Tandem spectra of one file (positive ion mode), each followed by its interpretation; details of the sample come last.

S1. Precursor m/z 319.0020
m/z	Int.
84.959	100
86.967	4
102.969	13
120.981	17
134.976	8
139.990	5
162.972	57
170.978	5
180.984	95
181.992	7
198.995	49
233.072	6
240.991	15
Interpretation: Likely inorganic or metal-containing ion. Estimated probability 0.80. tR 0.8 min.

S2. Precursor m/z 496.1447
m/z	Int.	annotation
153.017	34	C7H5O4+
163.038	32	C9H7O3+
289.070	100	C15H13O6+
290.072	13
Interpretation: [M+NH4]+ of C22H22O12; a weak lead is Eriodictyol 7-O-methylglucuronide, COC(=O)C1OC(Oc2cc(O)c3c(c2)OC(c2ccc(O)c(O)c2)CC3=O)C(O)C(O)C1O or something close to it. Class: Flavonoids. Estimated probability 0.52. tR 2.4 min.
Chance of each structure for C22H22O12 [M+NH4]+: Eriodictyol 7-O-methylglucuronide, COC(=O)C1OC(Oc2cc(O)c3c(c2)OC(c2ccc(O)c(O)c2)CC3=O)C(O)C(O)C1O (21%); COC(=O)C1OC(Oc2cc(O)c3c(c2)OC(c2cc(O)cc(O)c2)CC3=O)C(O)C(O)C1O (15%); other (64%)

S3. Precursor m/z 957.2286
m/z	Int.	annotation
153.018	19	C7H5O4+
163.038	19	C9H7O3+
289.070	100	C15H13O6+
290.074	14
479.120	8
Interpretation: Tentative composition C44H45O24+. This scan alone may not settle the call. Estimated probability 0.86. tR 2.4 min.
Chance of each structure for C22H22O12 [2M+H]+: Isorhamnetin-3-O-glucoside, COc1cc(-c2oc3cc(O)cc(O)c3c(=O)c2OC2OC(CO)C(O)C(O)C2O)ccc1O (8%); Rhamnetin 3-galactoside, COc1cc(O)c2c(=O)c(OC3OC(CO)C(O)C(O)C3O)c(-c3ccc(O)c(O)c3)oc2c1 (4%); other (88%)

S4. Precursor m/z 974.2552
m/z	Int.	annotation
153.018	14	C7H5O4+
163.038	10	C9H7O3+
289.069	100	C15H13O6+
290.074	12
479.119	19
480.123	5
Interpretation: [2M+NH4]+ of C22H22O12; a weak lead is Eriodictyol 7-O-methylglucuronide, COC(=O)C1OC(Oc2cc(O)c3c(c2)OC(c2ccc(O)c(O)c2)CC3=O)C(O)C(O)C1O or something close to it. Class: Flavonoids. Another ion of the same compound would help confirm this. Estimated probability 0.51. tR 2.4 min.

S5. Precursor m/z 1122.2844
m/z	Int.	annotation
139.037	6	C7H7O3+
153.054	25	C8H9O3+
181.049	6	C9H9O4+
245.045	6	C13H9O5+
249.051	9
253.047	13	C15H9O4+
295.060	61	C17H11O5+
296.061	9
323.055	22	C18H11O6+
327.083	7
355.081	100	C19H15O7+
356.082	13
521.111	11
553.130	6
Interpretation: C56H52NO24+; most likely C56H48O24 as [M+NH4]+. No structure assigned. Estimated probability 0.71. tR 2.6 min.

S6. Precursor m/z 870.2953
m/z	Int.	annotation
191.069	4	C11H11O3+
311.090	4	C18H15O5+
381.133	57	C22H21O6+
382.136	11
409.128	100	C23H21O7+
410.132	18
411.142	6
Interpretation: Tentative composition C46H48NO16+. Another ion of the same compound would help confirm this. Estimated probability 0.89. tR 2.8 min.

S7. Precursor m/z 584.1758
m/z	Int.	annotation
153.055	43	C8H9O3+
221.062	13	C15H9O2+
225.055	21	C14H9O3+
226.062	11
249.054	27	C16H9O3+
250.055	13
253.048	21	C15H9O4+
267.064	14	C16H11O4+
268.064	7	C8H14NO9+
277.052	11	C17H9O4+
295.059	100	C17H11O5+
296.066	25
355.084	69
356.089	14
Interpretation: Tentative composition C29H30NO12+. Estimated probability 0.89. tR 2.8 min.

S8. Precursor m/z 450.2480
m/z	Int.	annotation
315.123	10
328.129	10
329.135	10
331.116	19
338.151	12
346.141	31
353.174	10	C22H25O4+
359.149	12
369.169	25	C22H25O5+
384.195	49
385.198	9
400.194	10
415.212	100	C24H31O6+
416.212	17	C23H30NO6+
Interpretation: Likely Schizandrin, COc1cc2c(c(OC)c1OC)-c1c(cc(OC)c(OC)c1OC)CC(C)(O)C(C)C2 (C24H32O7, [M+NH4]+). Class: Tannins. Estimated probability 0.85. tR 3.3 min.
Chance of each structure for C24H32O7 [M+NH4]+: Schizandrin, COc1cc2c(c(OC)c1OC)-c1c(cc(OC)c(OC)c1OC)CC(C)(O)C(C)C2 (85%); other (15%)

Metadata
Mass spectrometer: Maxis II HD Bruker q-TOF
Run type: standard
Material: 3-methoxy-1-(4-methoxy-1-benzofuran-5-yl)-3-phenylpropan-1-one
Data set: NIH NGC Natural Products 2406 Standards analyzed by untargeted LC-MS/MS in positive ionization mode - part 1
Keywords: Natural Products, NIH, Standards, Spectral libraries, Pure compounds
